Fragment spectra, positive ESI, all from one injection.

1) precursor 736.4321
69.0339 12 C4H5O+
73.0287 5 C3H5O2+
83.0493 7 C5H7O+
87.0442 35 C4H7O2+
89.0598 100 C4H9O2+
90.0632 4
99.0442 28 C5H7O2+
111.0443 14 C6H7O2+
125.0600 7 C7H9O2+
131.0706 7 C6H11O3+
133.0862 60 C6H13O3+
155.0705 16 C8H11O3+
173.0810 5 C8H13O4+
177.1124 9 C8H17O4+
What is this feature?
Likely formula C32H62O17 ([M+NH4]+, ion C32H66NO17+). Estimated probability 0.88. RT 2.9 min.
Candidates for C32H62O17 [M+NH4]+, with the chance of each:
OCCOCCOCCOCCOCCOCCOCCOC1COC2C(OCCOCCOCCOCCOCCOCCO)COC12 (in silico), p=0.12
not listed, p=0.88

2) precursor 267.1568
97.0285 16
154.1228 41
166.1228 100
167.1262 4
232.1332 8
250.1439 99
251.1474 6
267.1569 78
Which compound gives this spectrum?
Composition C13H24NaO4+; not identified further. Another ion of the same compound would help confirm this. Some main peaks are unassigned, so the spectrum may be mixed. RT 2.9 min.

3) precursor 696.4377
87.0442 17 C4H7O2+
89.0598 100 C4H9O2+ (*CCOCCO)
131.0706 4 C6H11O3+
133.0862 50 C6H13O3+ (*CCOCCOCCO)
177.1124 9 C8H17O4+ (*CCOCCOCCOCCO)
What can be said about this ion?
[M+NH4]+ of C30H62O16, probably HO-PEG15-OH, OCCOCCOCCOCCOCCOCCOCCOCCOCCOCCOCCOCCOCCOCCOCCO. Class: Organooxygen compounds. Estimated probability 0.89. RT 2.9 min.
Candidates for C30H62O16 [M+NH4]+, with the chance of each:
HO-PEG15-OH, OCCOCCOCCOCCOCCOCCOCCOCCOCCOCCOCCOCCOCCOCCOCCO, p=0.89
not listed, p=0.11

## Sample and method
Organism or sample type: Homo sapiens
Acquired on: Q Exactive
Study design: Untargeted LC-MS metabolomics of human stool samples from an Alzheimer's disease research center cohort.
Material: stool
Project: U19 Stanford ADRC Samples
